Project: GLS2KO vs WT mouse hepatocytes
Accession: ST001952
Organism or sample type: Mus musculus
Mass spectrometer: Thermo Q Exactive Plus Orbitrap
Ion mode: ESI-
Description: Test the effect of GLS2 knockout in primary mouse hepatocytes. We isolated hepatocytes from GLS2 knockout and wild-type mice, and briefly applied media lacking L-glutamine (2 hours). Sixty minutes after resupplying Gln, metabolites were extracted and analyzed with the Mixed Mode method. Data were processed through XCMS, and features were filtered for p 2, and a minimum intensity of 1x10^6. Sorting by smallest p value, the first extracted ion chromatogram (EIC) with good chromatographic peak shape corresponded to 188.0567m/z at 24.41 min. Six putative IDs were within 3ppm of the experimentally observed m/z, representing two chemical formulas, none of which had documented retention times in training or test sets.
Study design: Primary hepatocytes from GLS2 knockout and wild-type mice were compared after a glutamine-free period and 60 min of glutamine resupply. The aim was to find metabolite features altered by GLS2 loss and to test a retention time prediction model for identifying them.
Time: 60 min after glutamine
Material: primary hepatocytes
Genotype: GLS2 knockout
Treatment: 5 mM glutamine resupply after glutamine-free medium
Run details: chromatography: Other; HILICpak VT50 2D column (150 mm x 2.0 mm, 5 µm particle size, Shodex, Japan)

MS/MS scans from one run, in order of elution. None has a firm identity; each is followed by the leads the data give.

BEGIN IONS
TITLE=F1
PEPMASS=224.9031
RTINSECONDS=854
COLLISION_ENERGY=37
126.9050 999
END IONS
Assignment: Reads as inorganic or metal-containing ion.

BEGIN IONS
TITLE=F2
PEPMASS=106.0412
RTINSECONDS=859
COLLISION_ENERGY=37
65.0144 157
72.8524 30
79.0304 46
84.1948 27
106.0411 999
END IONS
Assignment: Composition C5H4N3-; not identified further.
Peak formulas, by exact mass: 65.0144 = C3HN2- (loss of C2H3N) | 79.0304 = C4H3N2- (loss of HCN) | 106.0411 = C5H4N3- precursor

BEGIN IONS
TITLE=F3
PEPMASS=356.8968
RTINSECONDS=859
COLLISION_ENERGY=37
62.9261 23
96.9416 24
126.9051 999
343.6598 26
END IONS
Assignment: Reads as inorganic or metal-containing ion.

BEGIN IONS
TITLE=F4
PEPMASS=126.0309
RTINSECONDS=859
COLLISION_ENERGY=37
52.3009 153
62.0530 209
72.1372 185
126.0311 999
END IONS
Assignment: Composition C4H4N3O2-; not identified further. This ion alone may not settle the call.

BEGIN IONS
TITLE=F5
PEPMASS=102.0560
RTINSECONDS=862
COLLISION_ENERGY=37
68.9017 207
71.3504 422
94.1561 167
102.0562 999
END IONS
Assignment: Composition C4H8NO2-; not identified further. May be an in-source fragment.

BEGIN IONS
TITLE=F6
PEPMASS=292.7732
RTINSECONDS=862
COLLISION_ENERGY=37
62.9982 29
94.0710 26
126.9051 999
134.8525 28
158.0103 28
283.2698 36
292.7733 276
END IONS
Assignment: Reads as inorganic or metal-containing ion.

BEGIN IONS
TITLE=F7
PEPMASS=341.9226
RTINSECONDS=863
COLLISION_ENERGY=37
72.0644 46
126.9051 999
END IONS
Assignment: Reads as inorganic or metal-containing ion.

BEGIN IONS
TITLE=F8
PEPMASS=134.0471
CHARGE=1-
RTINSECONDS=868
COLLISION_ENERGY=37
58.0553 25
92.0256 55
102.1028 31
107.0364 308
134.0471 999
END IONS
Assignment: Tentatively Adenine, Nc1nc[nH]c2ncnc1-2 or a related isomer (C5H5N5, [M-H]-).
Peak formulas, by exact mass: 92.0256 = C4H2N3- (loss of CH2N2) | 107.0364 = C4H3N4- (loss of HCN) | 134.0471 = C5H4N5- precursor
Ranked candidates for C5H5N5 [M-H]-: Adenine, Nc1nc[nH]c2ncnc1-2 (0.39) | 1,6-dihydroimidazo[4,5-e][1,2,4]triazepine, C1=NNC=Nc2nc[nH]c21 (0.07) | 2-Aminopurine, Nc1ncc2[nH]cnc2n1 (0.04) | 3H-imidazo[4,5-b]pyrazin-5-amine, Nc1cnc2nc[nH]c2n1 (0.03) | other (0.47)

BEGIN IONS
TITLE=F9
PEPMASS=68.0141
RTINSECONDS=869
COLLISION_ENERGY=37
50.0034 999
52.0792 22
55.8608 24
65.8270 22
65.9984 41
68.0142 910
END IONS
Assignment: C3H2NO-; most likely C3H3NO as [M-H]-. No structure assigned.
Peak formulas, by exact mass: 50.0034 = C3N- (loss of H2O) | 68.0142 = C3H2NO- precursor

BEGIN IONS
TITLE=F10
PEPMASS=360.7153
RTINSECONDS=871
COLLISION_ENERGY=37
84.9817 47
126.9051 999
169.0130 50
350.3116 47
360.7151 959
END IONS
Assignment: Reads as inorganic or metal-containing ion.

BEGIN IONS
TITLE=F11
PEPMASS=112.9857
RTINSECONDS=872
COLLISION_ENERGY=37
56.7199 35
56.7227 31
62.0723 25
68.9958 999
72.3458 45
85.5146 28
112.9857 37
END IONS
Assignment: C2F3O2-; most likely C2HF3O2 as [M-H]-. No structure assigned. Likely class: Carboxylic acids and derivatives. This scan alone may not settle the call.
Peak formulas, by exact mass: 68.9958 = CF3- (loss of CO2) | 112.9857 = C2F3O2- precursor
Ranked candidates for C2HF3O2 [M-H]-: Trifluoroacetic acid, O=C(O)C(F)(F)F (0.44) | 2,2-difluoro-2-hydroxyacetyl fluoride, O=C(F)C(O)(F)F (0.12) | fluoro 2,2-difluoroacetate, O=C(OF)C(F)F (0.03) | other (0.41)

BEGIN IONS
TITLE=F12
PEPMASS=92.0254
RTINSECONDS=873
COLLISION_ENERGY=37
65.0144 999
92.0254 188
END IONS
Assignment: C4H2N3-; most likely C4H3N3 as [M-H]-. No structure assigned. Likely class: Organonitrogen compounds.
Peak formulas, by exact mass: 65.0144 = C3HN2- (loss of HCN) | 92.0254 = C4H2N3- precursor
Ranked candidates for C4H3N3 [M-H]-: 2-(aminomethylidene)propanedinitrile, N#CC(C#N)=CN (0.47) | 2-aminobut-2-enedinitrile, N#CC=C(N)C#N (0.05) | 1H-pyrazole-4-carbonitrile, N#Cc1cn[nH]c1 (0.04) | other (0.44)

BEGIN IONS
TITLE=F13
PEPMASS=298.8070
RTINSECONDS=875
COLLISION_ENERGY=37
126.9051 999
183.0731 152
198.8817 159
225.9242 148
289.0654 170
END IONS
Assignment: Reads as inorganic or metal-containing ion.

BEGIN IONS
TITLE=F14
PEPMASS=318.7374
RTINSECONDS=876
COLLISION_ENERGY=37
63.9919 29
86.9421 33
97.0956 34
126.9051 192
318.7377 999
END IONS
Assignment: Reads as inorganic or metal-containing ion.

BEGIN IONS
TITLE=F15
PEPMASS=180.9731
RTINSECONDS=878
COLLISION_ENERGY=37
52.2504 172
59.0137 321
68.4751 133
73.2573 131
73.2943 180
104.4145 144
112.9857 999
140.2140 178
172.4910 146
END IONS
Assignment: Reads as salt cluster ion (C3H3O6Na2-).

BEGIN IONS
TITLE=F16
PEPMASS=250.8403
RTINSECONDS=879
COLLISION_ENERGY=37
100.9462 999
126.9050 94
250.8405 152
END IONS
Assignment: Reads as inorganic or metal-containing ion.
